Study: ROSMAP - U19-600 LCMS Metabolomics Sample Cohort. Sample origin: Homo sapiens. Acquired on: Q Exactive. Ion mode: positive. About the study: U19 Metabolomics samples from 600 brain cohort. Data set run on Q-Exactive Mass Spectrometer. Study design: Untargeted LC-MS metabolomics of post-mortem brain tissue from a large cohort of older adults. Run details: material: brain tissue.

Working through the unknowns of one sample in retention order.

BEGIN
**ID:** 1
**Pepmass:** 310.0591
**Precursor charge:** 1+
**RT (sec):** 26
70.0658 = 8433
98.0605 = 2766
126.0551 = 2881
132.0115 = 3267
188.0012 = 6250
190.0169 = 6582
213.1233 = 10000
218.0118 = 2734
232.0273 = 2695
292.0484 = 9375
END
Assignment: Mass differences fit H2O to 292.0484. Fragments with one fitting formula: 126.0551 C6H8NO2+, 98.0605 C5H8NO+.

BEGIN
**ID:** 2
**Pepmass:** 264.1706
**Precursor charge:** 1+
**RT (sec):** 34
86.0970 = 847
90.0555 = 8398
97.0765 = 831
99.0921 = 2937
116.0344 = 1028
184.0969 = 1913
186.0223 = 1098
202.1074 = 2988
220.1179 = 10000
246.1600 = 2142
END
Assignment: Mass differences fit H2O to 246.1600. Fragments with one fitting formula: 99.0921 C5H11N2+, 97.0765 C5H9N2+, 90.0555 C3H8NO2+, 86.0970 C5H12N+.

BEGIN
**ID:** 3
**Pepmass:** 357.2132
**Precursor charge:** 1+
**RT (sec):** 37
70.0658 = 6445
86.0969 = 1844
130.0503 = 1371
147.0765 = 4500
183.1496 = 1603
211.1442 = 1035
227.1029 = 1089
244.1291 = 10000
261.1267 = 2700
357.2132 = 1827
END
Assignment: Tentatively Ile-Pro-Gln, CCC(C)C(N)C(=O)N1CCCC1C(=O)NC(CCC(N)=O)C(=O)O or a related isomer (C16H28N4O5, [M+H]+).
Fragment ions: 70.0658 C4H8N+; 86.0969 C5H12N+; 130.0503 C5H8NO3+; 147.0765 C5H11N2O3+; 183.1496 C10H19N2O+; 211.1442 C11H19N2O2+; 227.1029 C10H15N2O4+; 244.1291 C10H18N3O4+; 357.2132 C16H29N4O5+ (precursor)
Candidates for C16H28N4O5 [M+H]+, with the chance of each: Ile-Pro-Gln, CCC(C)C(N)C(=O)N1CCCC1C(=O)NC(CCC(N)=O)C(=O)O: 0.38; Leu-Pro-Gln, CC(C)CC(N)C(=O)N1CCCC1C(=O)NC(CCC(N)=O)C(=O)O: 0.20; other: 0.42

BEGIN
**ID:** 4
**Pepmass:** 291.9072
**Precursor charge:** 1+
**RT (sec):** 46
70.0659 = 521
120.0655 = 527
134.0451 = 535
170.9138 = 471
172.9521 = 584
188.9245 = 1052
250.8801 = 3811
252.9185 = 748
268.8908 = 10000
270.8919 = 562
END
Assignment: Likely inorganic or metal-containing ion.

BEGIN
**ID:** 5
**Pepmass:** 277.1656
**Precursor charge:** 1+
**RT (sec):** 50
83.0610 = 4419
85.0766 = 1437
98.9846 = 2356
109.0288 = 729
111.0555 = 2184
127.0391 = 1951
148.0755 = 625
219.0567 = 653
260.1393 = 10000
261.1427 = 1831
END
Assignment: Tentative composition C14H21N4O2+. Another ion of the same compound would help confirm this.
Fragment ions: 83.0610 C4H7N2+; 85.0766 C4H9N2+; 109.0288 C6H5O2+; 111.0555 C5H7N2O+; 148.0755 C9H10NO+; 260.1393 C14H18N3O2+ (loss of NH3)

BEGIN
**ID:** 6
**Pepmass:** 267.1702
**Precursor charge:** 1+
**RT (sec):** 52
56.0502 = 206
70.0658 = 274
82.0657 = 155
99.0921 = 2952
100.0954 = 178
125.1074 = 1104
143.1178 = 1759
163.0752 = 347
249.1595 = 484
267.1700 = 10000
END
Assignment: [M+H]+ of C14H22N2O3; best candidate, uncertain: 1-(2-methoxyphenoxy)-3-piperazin-1-ylpropan-2-ol, COc1ccccc1OCC(O)CN1CCNCC1. Class: Phenol ethers.
Fragment ions: 56.0502 C3H6N+; 70.0658 C4H8N+; 82.0657 C5H8N+; 99.0921 C5H11N2+; 125.1074 C7H13N2+; 143.1178 C7H15N2O+; 163.0752 C10H11O2+; 249.1595 C14H21N2O2+ (loss of H2O); 267.1700 C14H23N2O3+ (precursor)
Candidates for C14H22N2O3 [M+H]+, with the chance of each: 1-(2-methoxyphenoxy)-3-piperazin-1-ylpropan-2-ol, COc1ccccc1OCC(O)CN1CCNCC1: 0.54; 1-(4-methoxyphenoxy)-3-piperazin-1-ylpropan-2-ol, COc1ccc(OCC(O)CN2CCNCC2)cc1: 0.05; 1-(3-methoxyphenoxy)-3-piperazin-1-ylpropan-2-ol, COc1cccc(OCC(O)CN2CCNCC2)c1: 0.04; other: 0.37

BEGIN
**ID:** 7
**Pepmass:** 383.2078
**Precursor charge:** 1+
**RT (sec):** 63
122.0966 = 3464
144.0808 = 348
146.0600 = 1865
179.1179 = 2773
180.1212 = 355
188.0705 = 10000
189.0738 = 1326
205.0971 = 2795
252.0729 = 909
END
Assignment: Candidate ion formulas, none certain: C21H27N4O3+, score 0.78. Top candidate: [M+H]+ of C21H26N4O3. Under C21H27N4O3+: peaks explained: 205.0971 C11H13N2O2+, 188.0705 C11H10NO2+, 179.1179 C10H15N2O+, 146.0600 C9H8NO+, 122.0966 C8H12N+.

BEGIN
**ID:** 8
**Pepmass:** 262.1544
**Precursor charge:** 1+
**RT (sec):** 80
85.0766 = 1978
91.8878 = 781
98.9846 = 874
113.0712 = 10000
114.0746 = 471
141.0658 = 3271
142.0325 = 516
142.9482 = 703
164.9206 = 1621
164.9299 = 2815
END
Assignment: Fragments with one fitting formula: 141.0658 C6H9N2O2+, 113.0712 C5H9N2O+, 85.0766 C4H9N2+.

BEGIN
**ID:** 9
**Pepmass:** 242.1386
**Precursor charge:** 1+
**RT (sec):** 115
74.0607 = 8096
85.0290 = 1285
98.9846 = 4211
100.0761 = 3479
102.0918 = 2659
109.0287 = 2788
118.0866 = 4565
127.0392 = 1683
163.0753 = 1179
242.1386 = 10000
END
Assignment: Likely 1-(2-hydroxyethylamino)-3-(2-methoxyphenoxy)propan-2-ol, COc1ccccc1OCC(O)CNCCO (C12H19NO4, [M+H]+). Class: Phenol ethers.
Fragment ions: 74.0607 C3H8NO+; 85.0290 C4H5O2+; 100.0761 C5H10NO+; 102.0918 C5H12NO+; 109.0287 C6H5O2+; 118.0866 C5H12NO2+ (piece *CC(O)CNCCO); 127.0392 C6H7O3+; 163.0753 C10H11O2+ (loss of C2H9NO2); 242.1386 C12H20NO4+ (precursor)
Candidates for C12H19NO4 [M+H]+, with the chance of each: 1-(2-hydroxyethylamino)-3-(2-methoxyphenoxy)propan-2-ol, COc1ccccc1OCC(O)CNCCO: 0.74; other: 0.26

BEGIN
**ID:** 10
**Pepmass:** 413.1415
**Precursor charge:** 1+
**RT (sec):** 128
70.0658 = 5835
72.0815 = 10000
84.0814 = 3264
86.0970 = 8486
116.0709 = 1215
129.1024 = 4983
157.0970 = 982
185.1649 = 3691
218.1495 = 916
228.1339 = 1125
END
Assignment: Fragments with one fitting formula: 129.1024 C6H13N2O+, 116.0709 C5H10NO2+, 86.0970 C5H12N+, 84.0814 C5H10N+.

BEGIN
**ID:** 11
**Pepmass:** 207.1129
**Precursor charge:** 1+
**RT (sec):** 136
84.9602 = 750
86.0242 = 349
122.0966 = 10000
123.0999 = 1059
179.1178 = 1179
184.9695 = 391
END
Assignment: Ion C11H15N2O2+, likely [M+H]+ of C11H14N2O2; structure open.
Fragment ions: 122.0966 C8H12N+ (loss of C3H3NO2); 179.1178 C10H15N2O+ (loss of CO)

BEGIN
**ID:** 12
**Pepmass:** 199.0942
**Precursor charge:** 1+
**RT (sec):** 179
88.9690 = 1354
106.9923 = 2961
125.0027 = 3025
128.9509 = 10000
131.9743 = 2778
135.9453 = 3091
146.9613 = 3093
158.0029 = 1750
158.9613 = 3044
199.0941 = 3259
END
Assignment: Ion formula C8H16NaO4+; adduct and structure open. Another ion of the same compound would help confirm this. Much of the strong signal is not assigned to this ion.

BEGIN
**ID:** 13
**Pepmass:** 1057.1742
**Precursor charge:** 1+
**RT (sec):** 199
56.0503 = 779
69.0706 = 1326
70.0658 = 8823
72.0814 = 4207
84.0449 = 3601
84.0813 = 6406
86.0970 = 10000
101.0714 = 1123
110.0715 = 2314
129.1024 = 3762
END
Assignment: Fragments with one fitting formula: 129.1024 C6H13N2O+, 110.0715 C5H8N3+, 101.0714 C4H9N2O+, 86.0970 C5H12N+, 84.0813 C5H10N+, 84.0449 C4H6NO+.

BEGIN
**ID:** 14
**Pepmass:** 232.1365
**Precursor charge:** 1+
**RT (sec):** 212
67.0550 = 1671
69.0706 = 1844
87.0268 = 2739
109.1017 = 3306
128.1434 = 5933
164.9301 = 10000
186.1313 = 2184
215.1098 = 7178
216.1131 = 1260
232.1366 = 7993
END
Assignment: Ion C11H22NO2S+, likely [M+H]+ of C11H21NO2S; structure open. This spectrum alone may not be enough to confirm it.
Fragment ions: 67.0550 C5H7+; 69.0706 C5H9+; 87.0268 C4H7S+; 109.1017 C8H13+; 128.1434 C8H18N+; 186.1313 C10H20NS+ (loss of CH2O2); 215.1098 C11H19O2S+ (loss of NH3); 232.1366 C11H22NO2S+ (precursor)
Candidates for C11H21NO2S [M+H]+, with the chance of each: 2-heptyl-1,3-thiazolidine-4-carboxylic acid, CCCCCCCC1NC(C(=O)O)CS1: 0.37; 2-heptan-3-yl-1,3-thiazolidine-4-carboxylic acid, CCCCC(CC)C1NC(C(=O)O)CS1: 0.04; other: 0.59

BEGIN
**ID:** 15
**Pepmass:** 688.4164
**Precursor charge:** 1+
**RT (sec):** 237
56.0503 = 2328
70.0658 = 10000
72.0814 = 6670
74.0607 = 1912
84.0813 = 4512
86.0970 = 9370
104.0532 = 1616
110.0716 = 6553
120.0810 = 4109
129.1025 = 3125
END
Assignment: Fragments with one fitting formula: 129.1025 C6H13N2O+, 120.0810 C8H10N+, 110.0716 C5H8N3+, 86.0970 C5H12N+, 84.0813 C5H10N+, 74.0607 C3H8NO+, 72.0814 C4H10N+.

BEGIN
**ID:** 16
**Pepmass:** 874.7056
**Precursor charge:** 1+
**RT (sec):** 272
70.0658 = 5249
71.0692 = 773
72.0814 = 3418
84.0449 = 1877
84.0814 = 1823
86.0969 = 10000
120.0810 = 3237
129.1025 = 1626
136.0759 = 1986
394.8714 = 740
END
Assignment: Fragments with one fitting formula: 136.0759 C8H10NO+, 129.1025 C6H13N2O+, 120.0810 C8H10N+, 86.0969 C5H12N+, 84.0814 C5H10N+, 84.0449 C4H6NO+.
